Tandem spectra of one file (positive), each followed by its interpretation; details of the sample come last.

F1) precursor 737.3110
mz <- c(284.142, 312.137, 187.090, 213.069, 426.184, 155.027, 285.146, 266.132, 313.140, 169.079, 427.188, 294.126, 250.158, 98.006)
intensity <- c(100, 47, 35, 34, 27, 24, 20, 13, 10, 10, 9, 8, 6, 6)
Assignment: [M+H]+ of C37H48N6O6S2; best candidate, uncertain: Hydroxy Ritonavir, CC(C)C(NC(=O)N(C)Cc1csc(C(C)(C)O)n1)C(=O)NC(Cc1ccccc1)CC(O)C(Cc1ccccc1)NC(=O)OCc1cncs1. Elutes at 5.3 min.
Possible structures for C37H48N6O6S2 [M+H]+ (probability): Hydroxy Ritonavir, CC(C)C(NC(=O)N(C)Cc1csc(C(C)(C)O)n1)C(=O)NC(Cc1ccccc1)CC(O)C(Cc1ccccc1)NC(=O)OCc1cncs1, p=67%; other, p=33%
Peak formulas, by exact mass: 98.006 C4H4NS+; 155.027 C6H7N2OS+; 169.079 C8H13N2S+; 187.090 C8H15N2OS+; 266.132 C13H20N3OS+

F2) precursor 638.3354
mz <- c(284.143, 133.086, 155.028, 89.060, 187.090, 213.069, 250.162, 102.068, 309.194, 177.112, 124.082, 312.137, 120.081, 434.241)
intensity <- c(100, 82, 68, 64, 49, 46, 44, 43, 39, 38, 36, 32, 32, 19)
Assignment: C34H48N5O5S+; most likely C34H47N5O5S as [M+H]+. No structure assigned. Elutes at 4.9 min.
Possible structures for C34H47N5O5S [M+H]+ (probability): CC(=O)NC(Cc1ccccc1)C(O)CC(Cc1ccccc1)NC(=O)C(NC(=O)N(C)Cc1csc(C(C)(C)O)n1)C(C)C (in silico), p=12%; CC(=O)NC(Cc1ccccc1)CC(O)C(Cc1ccccc1)NC(=O)C(NC(=O)N(C)Cc1csc(C(C)(C)O)n1)C(C)C (in silico), p=4%; other, p=84%
Peak formulas, by exact mass: 120.081 C8H10N+; 155.028 C6H7N2OS+; 187.090 C8H15N2OS+; 213.069 C9H13N2O2S+; 250.162 C15H24NS+

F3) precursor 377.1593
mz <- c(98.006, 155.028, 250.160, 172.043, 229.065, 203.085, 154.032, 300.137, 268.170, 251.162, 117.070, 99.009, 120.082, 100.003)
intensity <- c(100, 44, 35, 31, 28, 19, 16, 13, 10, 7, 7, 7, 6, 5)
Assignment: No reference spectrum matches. No confident formula. Small ions: 117.070 C9H9+, 100.003 C3H2NO3+. Elutes at 4.9 min.

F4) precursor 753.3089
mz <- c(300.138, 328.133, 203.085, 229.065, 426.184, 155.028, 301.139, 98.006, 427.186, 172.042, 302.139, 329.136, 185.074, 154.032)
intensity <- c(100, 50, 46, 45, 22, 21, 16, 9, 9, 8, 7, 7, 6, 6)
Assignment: [M+H]+ of C37H48N6O7S2; best candidate, uncertain: CC(C)C(NC(=O)N(C)Cc1csc(C(C)(O)CO)n1)C(=O)NC(Cc1ccccc1)CC(O)C(Cc1ccccc1)NC(=O)OCc1cncs1. Class: Carboxylic acids and derivatives. Elutes at 4.9 min.
Possible structures for C37H48N6O7S2 [M+H]+ (probability): CC(C)C(NC(=O)N(C)Cc1csc(C(C)(O)CO)n1)C(=O)NC(Cc1ccccc1)CC(O)C(Cc1ccccc1)NC(=O)OCc1cncs1, p=63%; CC(C)C(NC(=O)N(C)Cc1csc(C(C)(C)OO)n1)C(=O)NC(Cc1ccccc1)CC(O)C(Cc1ccccc1)NC(=O)OCc1cncs1, p=8%; other, p=29%
Peak formulas, by exact mass: 98.006 C4H4NS+; 154.032 C7H8NOS+; 155.028 C6H7N2OS+; 172.042 C7H10NO2S+; 185.074 C8H13N2OS+

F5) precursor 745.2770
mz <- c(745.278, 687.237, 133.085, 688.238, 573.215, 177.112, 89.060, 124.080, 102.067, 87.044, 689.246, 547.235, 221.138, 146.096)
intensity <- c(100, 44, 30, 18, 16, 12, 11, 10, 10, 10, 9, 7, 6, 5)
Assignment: [M+Na]+ of C36H46N6O6S2; a weak lead is CC(C)c1nc(CN(O)C(=O)NC(C(=O)NC(Cc2ccccc2)CC(O)C(Cc2ccccc2)NC(=O)OCc2cncs2)C(C)C)cs1 or something close to it. Another ion of the same compound would help confirm this. Elutes at 5.0 min.
Peak formulas, by exact mass: 87.044 C4H7O2+; 102.067 C3H8N3O+; 146.096 C10H12N+; 687.237 C33H40N6NaO5S2+ loss of C3H6O; 745.278 precursor

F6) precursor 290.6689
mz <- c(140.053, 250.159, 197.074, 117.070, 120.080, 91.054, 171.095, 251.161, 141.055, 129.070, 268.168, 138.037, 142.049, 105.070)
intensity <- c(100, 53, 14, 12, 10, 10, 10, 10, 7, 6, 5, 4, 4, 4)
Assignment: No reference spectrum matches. No confident formula. Elutes at 5.0 min.

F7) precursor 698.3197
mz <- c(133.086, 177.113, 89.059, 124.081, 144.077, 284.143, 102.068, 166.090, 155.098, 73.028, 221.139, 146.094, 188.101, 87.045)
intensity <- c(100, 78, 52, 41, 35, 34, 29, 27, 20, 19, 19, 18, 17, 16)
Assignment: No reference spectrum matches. No confident formula. Small ions: 133.086 C6H13O3+, 89.059 C4H9O2+, 87.045 C4H7O2+, 73.028 C3H5O2+. Elutes at 5.0 min.

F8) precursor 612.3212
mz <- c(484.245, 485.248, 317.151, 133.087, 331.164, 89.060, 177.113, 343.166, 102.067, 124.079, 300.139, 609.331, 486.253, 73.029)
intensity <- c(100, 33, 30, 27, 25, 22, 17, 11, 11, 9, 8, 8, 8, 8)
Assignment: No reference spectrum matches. No confident formula. Small ions: 89.060 C4H9O2+, 73.029 C3H5O2+. Elutes at 4.9 min.

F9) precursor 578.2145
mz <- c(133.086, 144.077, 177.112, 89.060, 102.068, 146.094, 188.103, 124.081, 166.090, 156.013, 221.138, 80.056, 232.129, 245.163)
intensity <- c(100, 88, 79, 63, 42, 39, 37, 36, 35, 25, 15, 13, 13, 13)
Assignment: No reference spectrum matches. No confident formula. Small ions: 89.060 C4H9O2+. Elutes at 5.0 min.

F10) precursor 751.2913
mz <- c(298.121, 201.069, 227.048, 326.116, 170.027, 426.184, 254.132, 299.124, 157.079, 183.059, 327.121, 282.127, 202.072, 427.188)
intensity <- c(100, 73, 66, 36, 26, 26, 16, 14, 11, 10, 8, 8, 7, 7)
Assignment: Best ion formula, uncertain: C37H47N6O7S2+. Class: Carboxylic acids and derivatives. Elutes at 5.2 min.
Possible structures for C37H46N6O7S2 [M+H]+ (probability): CC(C(=O)O)c1nc(CN(C)C(=O)NC(C(=O)NC(Cc2ccccc2)CC(O)C(Cc2ccccc2)NC(=O)OCc2cncs2)C(C)C)cs1 (in silico), p=16%; other, p=84%
Peak formulas, by exact mass: 157.079 C7H13N2S+; 170.027 C7H8NO2S+; 183.059 C8H11N2OS+; 254.132 C12H20N3OS+

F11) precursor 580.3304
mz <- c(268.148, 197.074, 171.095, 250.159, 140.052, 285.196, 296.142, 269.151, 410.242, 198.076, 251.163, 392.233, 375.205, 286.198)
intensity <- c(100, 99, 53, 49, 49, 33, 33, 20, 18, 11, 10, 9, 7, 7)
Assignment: [M+H]+ of C32H45N5O3S; a weak lead is CC(C)c1nc(CN(C)C(=O)NC(C(=O)NC(Cc2ccccc2)CC(O)C(N)Cc2ccccc2)C(C)C)cs1 or something close to it. Elutes at 5.1 min.
Possible structures for C32H45N5O3S [M+H]+ (probability): CC(C)c1nc(CN(C)C(=O)NC(C(=O)NC(Cc2ccccc2)CC(O)C(N)Cc2ccccc2)C(C)C)cs1, p=48%; other, p=52%
Peak formulas, by exact mass: 140.052 C7H10NS+; 171.095 C8H15N2S+; 197.074 C9H13N2OS+; 268.148 C13H22N3OS+; 285.196 C18H25N2O+; 392.233 C24H30N3O2+; 410.242 C24H32N3O3+

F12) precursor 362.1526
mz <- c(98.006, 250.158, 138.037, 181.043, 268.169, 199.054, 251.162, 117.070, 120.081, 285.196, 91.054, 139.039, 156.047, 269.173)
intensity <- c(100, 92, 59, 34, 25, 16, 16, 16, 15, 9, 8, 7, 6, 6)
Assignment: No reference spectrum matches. Formula candidates: C18H24N3O3S+, score 0.46. Small ions: 120.081 C8H10N+, 117.070 C9H9+, 91.054 C7H7+. Elutes at 5.0 min.

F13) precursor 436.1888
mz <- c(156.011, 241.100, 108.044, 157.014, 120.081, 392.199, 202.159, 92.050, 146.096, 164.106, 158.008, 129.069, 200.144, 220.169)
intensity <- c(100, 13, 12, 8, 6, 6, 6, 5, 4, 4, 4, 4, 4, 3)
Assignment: [M+H]+ of C21H29N3O5S, probably CC(C)CN(CC(O)C(Cc1ccccc1)NC(=O)O)S(=O)(=O)c1ccc(N)cc1. Class: Benzene and substituted derivatives. Elutes at 5.1 min.
Possible structures for C21H29N3O5S [M+H]+ (probability): CC(C)CN(CC(O)C(Cc1ccccc1)NC(=O)O)S(=O)(=O)c1ccc(N)cc1, p=74%; other, p=26%
Peak formulas, by exact mass: 92.050 C6H6N+ (*c1ccc(N)cc1); 108.044 C6H6NO+; 120.081 C8H10N+; 146.096 C10H12N+; 156.011 C6H6NO2S+ (*S(=O)(=O)c1ccc(N)cc1); 164.106 C10H14NO+; 202.159 C14H20N+; 392.199 C20H30N3O3S+ loss of CO2

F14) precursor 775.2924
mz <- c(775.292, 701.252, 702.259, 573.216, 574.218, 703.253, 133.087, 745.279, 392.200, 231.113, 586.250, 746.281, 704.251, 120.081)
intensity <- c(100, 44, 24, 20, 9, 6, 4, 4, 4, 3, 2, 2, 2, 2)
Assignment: C37H48N6NaO7S2+; most likely C37H48N6O7S2 as [M+Na]+. No structure assigned. Elutes at 4.9 min.
Possible structures for C37H48N6O7S2 [M+Na]+ (probability): CC(C)C(NC(=O)N(C)Cc1csc(C(C)(O)CO)n1)C(=O)NC(Cc1ccccc1)CC(O)C(Cc1ccccc1)NC(=O)OCc1cncs1, p=38%; CC(C)C(NC(=O)N(C)Cc1csc(C(C)(C)OO)n1)C(=O)NC(Cc1ccccc1)CC(O)C(Cc1ccccc1)NC(=O)OCc1cncs1, p=28%; other, p=34%
Peak formulas, by exact mass: 120.081 C8H10N+; 701.252 C34H42N6NaO5S2+ loss of C3H6O2; 702.259 C34H43N6NaO5S2+•; 704.251 C34H43N5NaO6S2+ loss of C3H5NO; 745.279 C36H46N6NaO6S2+ loss of CH2O; 775.292 precursor

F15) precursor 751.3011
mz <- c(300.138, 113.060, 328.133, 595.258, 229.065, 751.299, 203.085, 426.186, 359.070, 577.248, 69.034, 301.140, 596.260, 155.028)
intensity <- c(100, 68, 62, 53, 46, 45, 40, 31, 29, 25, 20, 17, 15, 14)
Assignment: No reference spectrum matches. Formula candidates: C46H43N2O8+, score 0.09. Small ions: 113.060 C6H9O2+, 69.034 C4H5O+. Elutes at 4.9 min.

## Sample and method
Species: Homo sapiens
MS platform: maXis
Preparation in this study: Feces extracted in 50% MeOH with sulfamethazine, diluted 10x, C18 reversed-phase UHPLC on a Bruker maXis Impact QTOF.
Sample: method: C18 RP-UHPLC, Bruker maXis Impact; clinical group: HIV infection with opioid and methamphetamine addiction; material: feces; treatment: with buffer; extract: 50% methanol
Dataset: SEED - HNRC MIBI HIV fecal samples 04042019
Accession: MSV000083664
